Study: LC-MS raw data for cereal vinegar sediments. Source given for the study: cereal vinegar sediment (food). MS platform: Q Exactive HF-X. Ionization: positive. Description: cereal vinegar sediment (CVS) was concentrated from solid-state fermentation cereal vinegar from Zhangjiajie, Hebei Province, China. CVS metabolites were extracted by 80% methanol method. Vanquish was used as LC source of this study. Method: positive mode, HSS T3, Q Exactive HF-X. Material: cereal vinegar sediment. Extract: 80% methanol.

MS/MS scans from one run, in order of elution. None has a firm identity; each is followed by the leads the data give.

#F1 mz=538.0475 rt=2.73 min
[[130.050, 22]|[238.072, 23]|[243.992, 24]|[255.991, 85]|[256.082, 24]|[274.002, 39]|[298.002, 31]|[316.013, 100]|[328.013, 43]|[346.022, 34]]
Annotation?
Low-mass fragments fit 130.050 C5H8NO3+.

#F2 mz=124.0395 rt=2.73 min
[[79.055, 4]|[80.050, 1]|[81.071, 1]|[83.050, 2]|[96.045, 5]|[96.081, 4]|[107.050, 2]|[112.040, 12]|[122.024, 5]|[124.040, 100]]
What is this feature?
Likely formula C6H5NO2 ([M+H]+, ion C6H6NO2+). This scan alone may not settle the call. (p = 0.70).
Peaks: m/z 80.050 C5H6N+ (loss of CO2) | m/z 96.045 C5H6NO+ (loss of CO) | m/z 124.040 C6H6NO2+ precursor

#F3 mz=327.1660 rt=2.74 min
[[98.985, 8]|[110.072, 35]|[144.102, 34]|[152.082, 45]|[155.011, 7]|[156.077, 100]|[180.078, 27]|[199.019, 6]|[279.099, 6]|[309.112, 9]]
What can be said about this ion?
Tentative composition C14H23N4O5+. (p = 0.56).
Peaks: m/z 110.072 C5H8N3+ | m/z 144.102 C7H14NO2+ (loss of C7H9N3O3) | m/z 152.082 C7H10N3O+ (loss of C7H13NO4) | m/z 156.077 C6H10N3O2+ (loss of C8H13NO3) | m/z 180.078 C8H10N3O2+ (loss of C6H13NO3)

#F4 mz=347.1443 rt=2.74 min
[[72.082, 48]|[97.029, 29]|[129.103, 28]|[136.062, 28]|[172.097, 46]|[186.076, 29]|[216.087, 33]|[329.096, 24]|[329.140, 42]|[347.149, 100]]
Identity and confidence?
Low-mass fragments fit 172.097 C8H14NO3+, 136.062 C5H6N5+, 129.103 C6H13N2O+, 97.029 C5H5O2+, 72.082 C4H10N+. Often a marker: 136.062 (protonated adenine); isomers are possible.

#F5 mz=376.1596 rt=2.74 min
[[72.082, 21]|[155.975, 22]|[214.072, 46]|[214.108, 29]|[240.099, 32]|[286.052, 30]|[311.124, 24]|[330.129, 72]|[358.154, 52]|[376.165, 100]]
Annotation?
Neutral losses: C6H10O5 to 214.108. Low-mass fragments fit 72.082 C4H10N+.

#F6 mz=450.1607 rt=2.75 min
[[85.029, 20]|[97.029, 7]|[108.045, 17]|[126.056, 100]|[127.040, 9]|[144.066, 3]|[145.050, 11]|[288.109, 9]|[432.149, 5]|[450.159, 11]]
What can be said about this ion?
Tentative composition C18H28NO12+. This scan alone may not settle the call. (p = 0.55).
Peaks: m/z 85.029 C4H5O2+ | m/z 97.029 C5H5O2+ | m/z 108.045 C6H6NO+ | m/z 126.056 C6H8NO2+ | m/z 127.040 C6H7O3+ | m/z 145.050 C6H9O4+ | m/z 288.109 C12H18NO7+ (loss of C6H10O5) | m/z 450.159 C18H28NO12+ precursor

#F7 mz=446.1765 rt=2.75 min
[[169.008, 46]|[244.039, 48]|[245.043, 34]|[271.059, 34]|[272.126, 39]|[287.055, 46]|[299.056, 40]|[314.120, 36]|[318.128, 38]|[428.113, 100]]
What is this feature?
Unknown.

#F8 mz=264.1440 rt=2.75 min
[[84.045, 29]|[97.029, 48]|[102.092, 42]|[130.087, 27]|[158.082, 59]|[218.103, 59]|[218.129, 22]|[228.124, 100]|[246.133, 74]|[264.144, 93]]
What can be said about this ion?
Tentative composition C11H22NO6+. (p = 0.81).
Peaks: m/z 84.045 C4H6NO+ (loss of C7H16O5) | m/z 97.029 C5H5O2+ (loss of C6H17NO4) | m/z 102.092 C5H12NO+ (loss of C6H10O5) | m/z 130.087 C6H12NO2+ (loss of C5H10O4) | m/z 158.082 C7H12NO3+ (loss of C4H10O3) | m/z 218.103 C9H16NO5+ (loss of C2H6O) | m/z 228.124 C11H18NO4+ (loss of 2 H2O) | m/z 264.144 C11H22NO6+ precursor
Chance of each structure for C11H21NO6 [M+H]+: CCCCC(=O)NC1C(O)OC(CO)C(O)C1O: 0.20 | CC(C)CC(=O)NC1C(O)OC(CO)C(O)C1O (in silico): 0.04 | something else: 0.76

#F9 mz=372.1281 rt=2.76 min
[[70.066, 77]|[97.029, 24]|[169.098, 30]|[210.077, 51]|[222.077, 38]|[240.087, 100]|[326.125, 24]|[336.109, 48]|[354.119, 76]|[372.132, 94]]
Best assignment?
Likely formula C16H21NO9 ([M+H]+, ion C16H22NO9+). (p = 0.84).
Peaks: m/z 70.066 C4H8N+ | m/z 97.029 C5H5O2+ | m/z 210.077 C10H12NO4+ (loss of C6H10O5) | m/z 222.077 C11H12NO4+ (loss of C5H10O5) | m/z 240.087 C11H14NO5+ (loss of C5H8O4) | m/z 326.125 C15H20NO7+ (loss of CH2O2) | m/z 336.109 C16H18NO7+ (loss of 2 H2O) | m/z 354.119 C16H20NO8+ (loss of H2O) | m/z 372.132 C16H22NO9+ precursor

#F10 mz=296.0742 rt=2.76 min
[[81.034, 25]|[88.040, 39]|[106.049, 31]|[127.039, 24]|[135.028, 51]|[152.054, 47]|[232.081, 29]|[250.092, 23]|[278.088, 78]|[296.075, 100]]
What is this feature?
Tentative composition C11H15NNaO7+. This ion alone may not settle the call.

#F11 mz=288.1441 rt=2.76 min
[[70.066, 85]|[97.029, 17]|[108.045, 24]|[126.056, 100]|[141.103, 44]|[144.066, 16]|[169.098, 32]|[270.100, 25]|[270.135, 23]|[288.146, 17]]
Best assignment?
Tentative composition C13H22NO6+. (p = 0.51).
Peaks: m/z 70.066 C4H8N+ | m/z 97.029 C5H5O2+ (loss of C8H17NO4) | m/z 108.045 C6H6NO+ (loss of C7H16O5) | m/z 126.056 C6H8NO2+ (loss of C7H14O4) | m/z 144.066 C6H10NO3+ (loss of C7H12O3) | m/z 270.135 C13H20NO5+ (loss of H2O) | m/z 288.146 C13H22NO6+ precursor

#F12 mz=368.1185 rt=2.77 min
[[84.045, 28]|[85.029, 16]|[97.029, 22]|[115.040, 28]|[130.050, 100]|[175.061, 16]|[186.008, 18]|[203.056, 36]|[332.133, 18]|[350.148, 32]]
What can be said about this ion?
Tentative composition C13H22NO11+. (p = 0.51).
Peaks: m/z 84.045 C4H6NO+ | m/z 85.029 C4H5O2+ | m/z 97.029 C5H5O2+ | m/z 115.040 C5H7O3+ | m/z 130.050 C5H8NO3+ | m/z 175.061 C7H11O5+ (loss of C6H11NO6) | m/z 203.056 C8H11O6+ (loss of C5H11NO5)

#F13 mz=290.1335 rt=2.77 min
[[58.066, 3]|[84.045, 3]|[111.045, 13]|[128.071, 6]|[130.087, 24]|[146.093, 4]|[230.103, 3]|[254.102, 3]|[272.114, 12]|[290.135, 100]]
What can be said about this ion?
Low-mass fragments fit 146.093 C5H12N3O2+, 130.087 C6H12NO2+, 128.071 C6H10NO2+, 111.045 C6H7O2+, 84.045 C4H6NO+, 58.066 C3H8N+.

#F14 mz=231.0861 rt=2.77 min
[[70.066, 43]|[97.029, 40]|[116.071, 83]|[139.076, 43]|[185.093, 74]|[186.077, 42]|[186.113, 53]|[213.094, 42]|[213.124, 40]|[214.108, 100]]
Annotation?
Low-mass fragments fit 97.029 C5H5O2+, 70.066 C4H8N+. Often a marker: 70.066 (proline immonium); isomers are possible.

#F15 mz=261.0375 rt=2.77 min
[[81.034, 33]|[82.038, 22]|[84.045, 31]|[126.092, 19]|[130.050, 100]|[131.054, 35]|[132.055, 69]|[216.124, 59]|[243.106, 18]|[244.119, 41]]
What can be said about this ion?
Low-mass fragments fit 130.050 C5H8NO3+, 84.045 C4H6NO+, 81.034 C5H5O+. Often a marker: 84.045 (glutamate or glutamine fragment); isomers are possible.
